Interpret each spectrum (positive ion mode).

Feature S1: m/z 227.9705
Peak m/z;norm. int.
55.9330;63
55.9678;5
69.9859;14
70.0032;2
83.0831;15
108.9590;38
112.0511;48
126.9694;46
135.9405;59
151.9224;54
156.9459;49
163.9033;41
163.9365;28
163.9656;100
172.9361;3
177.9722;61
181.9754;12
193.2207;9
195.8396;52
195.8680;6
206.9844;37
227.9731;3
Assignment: Reads as inorganic or metal-containing ion. RT 4.4 min.

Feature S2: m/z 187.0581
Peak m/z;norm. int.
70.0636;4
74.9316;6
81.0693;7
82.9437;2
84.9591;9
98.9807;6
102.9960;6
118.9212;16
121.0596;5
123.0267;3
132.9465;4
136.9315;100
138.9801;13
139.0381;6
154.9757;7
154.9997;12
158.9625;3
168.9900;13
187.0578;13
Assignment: Best ion formula, uncertain: C6H12NaO5+. This spectrum alone may not be enough to confirm it. Some main peaks are unassigned, so the spectrum may be mixed. RT 3.6 min.

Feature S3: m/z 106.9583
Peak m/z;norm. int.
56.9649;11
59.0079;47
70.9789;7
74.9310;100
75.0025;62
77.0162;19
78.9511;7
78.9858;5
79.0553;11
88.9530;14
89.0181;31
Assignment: Neutral losses: CH4O to 74.9310. No formula scored well. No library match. RT 3.9 min.

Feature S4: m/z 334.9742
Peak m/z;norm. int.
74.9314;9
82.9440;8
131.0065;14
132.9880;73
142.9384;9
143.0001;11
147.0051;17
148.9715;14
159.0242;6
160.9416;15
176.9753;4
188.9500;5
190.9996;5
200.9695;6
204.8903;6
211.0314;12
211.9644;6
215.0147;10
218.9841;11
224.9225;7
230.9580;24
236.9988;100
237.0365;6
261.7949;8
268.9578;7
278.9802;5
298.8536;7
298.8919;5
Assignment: Reads as inorganic or metal-containing ion. RT 2.6 min.

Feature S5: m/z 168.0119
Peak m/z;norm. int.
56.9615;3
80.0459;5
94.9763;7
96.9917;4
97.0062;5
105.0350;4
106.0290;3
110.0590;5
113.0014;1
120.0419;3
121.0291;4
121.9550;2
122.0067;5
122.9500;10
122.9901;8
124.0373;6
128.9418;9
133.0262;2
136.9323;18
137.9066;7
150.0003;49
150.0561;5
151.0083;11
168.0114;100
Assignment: C7H6NO2S+; most likely C7H5NO2S as [M+H]+. No structure assigned. RT 2.9 min.

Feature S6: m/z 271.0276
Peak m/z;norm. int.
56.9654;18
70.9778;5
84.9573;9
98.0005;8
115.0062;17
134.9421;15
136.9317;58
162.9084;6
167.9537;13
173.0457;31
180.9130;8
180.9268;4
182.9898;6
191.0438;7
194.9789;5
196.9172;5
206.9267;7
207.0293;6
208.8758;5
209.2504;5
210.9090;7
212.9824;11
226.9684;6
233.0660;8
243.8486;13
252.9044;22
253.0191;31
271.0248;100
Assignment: Reads as inorganic or metal-containing ion. RT 4.8 min.

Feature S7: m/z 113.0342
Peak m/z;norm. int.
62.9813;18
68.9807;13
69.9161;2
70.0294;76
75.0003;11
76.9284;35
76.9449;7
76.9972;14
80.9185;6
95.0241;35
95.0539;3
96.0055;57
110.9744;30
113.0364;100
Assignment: Neutral losses: H2O to 95.0241, HNCO to 70.0294. No formula scored well. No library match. RT 2.8 min.

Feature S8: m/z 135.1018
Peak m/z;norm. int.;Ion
56.9647;3;
59.0495;100;C3H7O+ (C3H8O2 lost)
60.9874;2;
64.0068;4;
70.9792;25;
72.9867;8;
84.9600;45;
88.9511;2;
96.9962;4;
102.9938;3;
103.0066;6;
107.9260;2;
115.0059;5;
116.9320;9;
Assignment: C6H15O3+; most likely C6H14O3 as [M+H]+. No structure assigned. This spectrum alone may not be enough to confirm it. RT 5.1 min.
Candidates for C6H14O3 [M+H]+, with the chance of each: Diglyme, COCCOCCOC (0.25); not listed (0.75)

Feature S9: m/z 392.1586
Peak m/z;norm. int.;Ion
96.9990;3;
136.9315;6;
209.0274;3;
210.0459;7;
222.8911;4;
227.0219;3;
258.0641;100;C14H9N3NaO+ (C6H14O3 lost)
259.0544;4;
259.9146;5;
262.0956;27;C14H13N3NaO+ (C6H10O3 lost)
299.0048;4;
303.8027;3;
304.8357;3;
310.8758;2;
310.9403;2;
315.1359;3;
327.8177;3;
328.0237;4;
330.8380;5;
332.1355;3;
338.9218;6;
342.8072;9;
342.8949;4;
344.1425;5;
356.8721;3;
357.1211;4;
366.0153;3;
392.1589;31;C20H23N3NaO4+ (precursor)
Assignment: Best ion formula, uncertain: C20H23N3NaO4+. RT 4.8 min.

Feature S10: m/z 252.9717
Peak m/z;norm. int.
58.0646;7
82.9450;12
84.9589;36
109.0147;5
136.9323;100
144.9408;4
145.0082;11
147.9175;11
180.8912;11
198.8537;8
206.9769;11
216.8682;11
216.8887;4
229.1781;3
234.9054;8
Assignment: Reads as inorganic or metal-containing ion. RT 2.6 min.

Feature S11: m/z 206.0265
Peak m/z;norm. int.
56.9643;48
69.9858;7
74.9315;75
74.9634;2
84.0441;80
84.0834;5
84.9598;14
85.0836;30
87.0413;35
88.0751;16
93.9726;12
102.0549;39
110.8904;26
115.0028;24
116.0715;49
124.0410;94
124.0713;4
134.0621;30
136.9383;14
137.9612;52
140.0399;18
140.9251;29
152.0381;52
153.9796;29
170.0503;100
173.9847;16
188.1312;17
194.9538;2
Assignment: Neutral losses: HCl to 170.0503. No formula scored well. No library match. RT 3.0 min.

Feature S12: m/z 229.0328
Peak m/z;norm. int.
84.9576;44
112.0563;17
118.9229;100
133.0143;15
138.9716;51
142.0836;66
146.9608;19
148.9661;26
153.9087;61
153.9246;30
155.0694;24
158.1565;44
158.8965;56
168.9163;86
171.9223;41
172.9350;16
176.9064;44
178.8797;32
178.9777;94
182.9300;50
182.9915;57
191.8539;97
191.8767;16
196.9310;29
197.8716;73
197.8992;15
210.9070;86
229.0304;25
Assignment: Reads as inorganic or metal-containing ion. RT 3.9 min.

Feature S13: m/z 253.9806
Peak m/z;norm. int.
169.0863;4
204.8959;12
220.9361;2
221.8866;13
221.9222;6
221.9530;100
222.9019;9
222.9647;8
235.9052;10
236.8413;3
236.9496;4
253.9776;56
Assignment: Reads as inorganic or metal-containing ion. RT 4.4 min.

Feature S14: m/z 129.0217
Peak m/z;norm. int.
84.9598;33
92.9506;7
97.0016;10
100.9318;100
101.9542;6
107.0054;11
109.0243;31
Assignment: Reads as inorganic or metal-containing ion. RT 4.1 min.

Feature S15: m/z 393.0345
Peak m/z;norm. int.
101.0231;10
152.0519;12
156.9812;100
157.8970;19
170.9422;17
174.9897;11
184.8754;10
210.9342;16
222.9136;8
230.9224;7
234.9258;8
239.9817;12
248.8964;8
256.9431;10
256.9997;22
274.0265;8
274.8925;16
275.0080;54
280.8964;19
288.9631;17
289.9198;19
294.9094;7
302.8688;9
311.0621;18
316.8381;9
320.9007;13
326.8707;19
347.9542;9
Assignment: Reads as inorganic or metal-containing ion. RT 2.8 min.

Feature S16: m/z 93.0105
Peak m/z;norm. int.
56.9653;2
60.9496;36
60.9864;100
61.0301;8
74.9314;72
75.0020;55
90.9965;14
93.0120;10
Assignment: Best ion formula, uncertain: C3H6ClO+. Some main peaks are unassigned, so the spectrum may be mixed. RT 2.7 min.

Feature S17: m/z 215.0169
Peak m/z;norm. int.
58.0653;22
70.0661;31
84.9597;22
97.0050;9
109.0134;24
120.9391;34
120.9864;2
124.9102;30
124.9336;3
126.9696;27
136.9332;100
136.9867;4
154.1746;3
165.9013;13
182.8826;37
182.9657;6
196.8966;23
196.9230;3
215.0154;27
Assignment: Reads as inorganic or metal-containing ion. RT 3.0 min.

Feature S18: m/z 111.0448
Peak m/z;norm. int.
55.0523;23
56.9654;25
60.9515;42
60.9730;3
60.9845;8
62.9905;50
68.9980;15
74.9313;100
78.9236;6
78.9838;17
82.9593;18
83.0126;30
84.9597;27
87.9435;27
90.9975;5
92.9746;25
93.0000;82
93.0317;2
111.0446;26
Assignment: Best ion formula, uncertain: C6H7O2+. Some main peaks are unassigned, so the spectrum may be mixed. RT 5.0 min.

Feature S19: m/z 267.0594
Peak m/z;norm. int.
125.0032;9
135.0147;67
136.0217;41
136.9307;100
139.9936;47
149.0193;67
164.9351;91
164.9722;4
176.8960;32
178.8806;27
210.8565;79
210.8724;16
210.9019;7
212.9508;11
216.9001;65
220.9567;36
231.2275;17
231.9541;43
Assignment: Reads as inorganic or metal-containing ion. RT 2.8 min.

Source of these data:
Species: Mus musculus
MS platform: 6545 Q-TOF LC/MS
Health: healthy
Extract: chloroform-methanol-water (1:3:1)
Treatment: untreated control
Material: bronchoalveolar lavage fluid
Latitude and longitude as deposited: 40.00 N, 83.02 W
Title: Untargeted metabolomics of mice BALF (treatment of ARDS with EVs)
